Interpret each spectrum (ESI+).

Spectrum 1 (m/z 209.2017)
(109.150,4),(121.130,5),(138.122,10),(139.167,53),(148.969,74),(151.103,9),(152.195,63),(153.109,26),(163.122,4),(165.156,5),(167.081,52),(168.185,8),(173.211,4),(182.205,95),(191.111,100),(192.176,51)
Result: Composition C13H25N2+; not identified further. A better scan would help confirm this. RT = 22.9 min

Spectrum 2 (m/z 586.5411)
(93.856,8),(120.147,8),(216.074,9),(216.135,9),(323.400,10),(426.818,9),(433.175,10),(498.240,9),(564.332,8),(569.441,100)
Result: Best ion formula, uncertain: C35H72NO5+. A better scan would help confirm this. RT = 23.1 min

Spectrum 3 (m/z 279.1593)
(95.086,2),(137.097,2),(149.024,100) C8H5O3+,(224.094,2),(279.159,6) C16H23O4+ precursor
Result: Tentatively Dibutyl phthalate, CCCCOC(=O)c1ccccc1C(=O)OCCCC or a related isomer (C16H22O4, [M+H]+). Likely class: Benzene and substituted derivatives. RT = 23.1 min.
Chance of each structure for C16H22O4 [M+H]+: 52% Dibutyl phthalate, CCCCOC(=O)c1ccccc1C(=O)OCCCC; 7% Diisobutyl phthalate, CC(C)COC(=O)c1ccccc1C(=O)OCC(C)C; 5% MEHP, CCCCC(CC)COC(=O)c1ccccc1C(=O)O; 36% none of these

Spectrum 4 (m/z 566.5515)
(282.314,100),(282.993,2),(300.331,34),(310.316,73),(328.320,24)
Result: Best ion formula, uncertain: C36H72NO3+. A better scan would help confirm this. RT = 23.3 min

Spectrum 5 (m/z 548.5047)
(90.982,7),(107.049,100) C7H7O+,(111.079,6),(149.060,84) C9H9O2+,(151.120,7),(163.112,15) C11H15O+,(167.072,10),(246.781,5),(266.779,6),(371.719,6),(379.003,8),(398.340,7),(403.789,7)
Result: Tentatively Irganox 1076, CCCCCCCCCCCCCCCCCCOC(=O)CCc1cc(C(C)(C)C)c(O)c(C(C)(C)C)c1 or a related isomer (C35H62O3, [M+NH4]+). Likely class: Fatty Acyls. A better scan would help confirm this. RT = 23.3 min.
Chance of each structure for C35H62O3 [M+NH4]+: 62% Irganox 1076, CCCCCCCCCCCCCCCCCCOC(=O)CCc1cc(C(C)(C)C)c(O)c(C(C)(C)C)c1; 3% CCCCCCCCCCCC(CCCCCC)OC(=O)CCc1cc(C(C)(C)C)c(O)c(C(C)(C)C)c1; 35% none of these

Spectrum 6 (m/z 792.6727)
(252.270,12) C17H34N+,(264.269,100) C18H34N+,(282.280,11) C18H36NO+,(612.610,3),(614.626,4) C42H80NO+,(630.620,3)
Result: Probably HexCer 42:2;O2, C48H91NO8, as [M+H-H2O]+. RT = 23.3 min

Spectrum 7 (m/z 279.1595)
(149.024,100) C8H5O3+,(242.874,2),(279.158,9) C16H23O4+ precursor
Result: Likely formula C16H22O4 ([M+H]+, ion C16H23O4+). Likely class: Benzene and substituted derivatives. RT = 23.3 min.
Chance of each structure for C16H22O4 [M+H]+: 34% Dibutyl phthalate, CCCCOC(=O)c1ccccc1C(=O)OCCCC; 7% Diisobutyl phthalate, CC(C)COC(=O)c1ccccc1C(=O)OCC(C)C; 6% Octyl hydrogen phthalate, CCCCCCCCOC(=O)c1ccccc1C(=O)O; 53% none of these

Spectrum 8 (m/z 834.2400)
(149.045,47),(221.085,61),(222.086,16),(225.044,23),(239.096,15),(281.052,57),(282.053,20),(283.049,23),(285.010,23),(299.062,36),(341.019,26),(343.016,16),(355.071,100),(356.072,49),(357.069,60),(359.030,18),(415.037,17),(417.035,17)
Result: By mass alone: 149.045 C5H9O5+. RT = 23.4 min

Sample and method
Organism or sample type: Homo sapiens
Mass spectrometer: LTQ Velos ETD
Run details: material: cerebrospinal fluid; method: LC-MS/MS lipidomics, positive mode; clinical group: reference population, no known metabolic disease
Study: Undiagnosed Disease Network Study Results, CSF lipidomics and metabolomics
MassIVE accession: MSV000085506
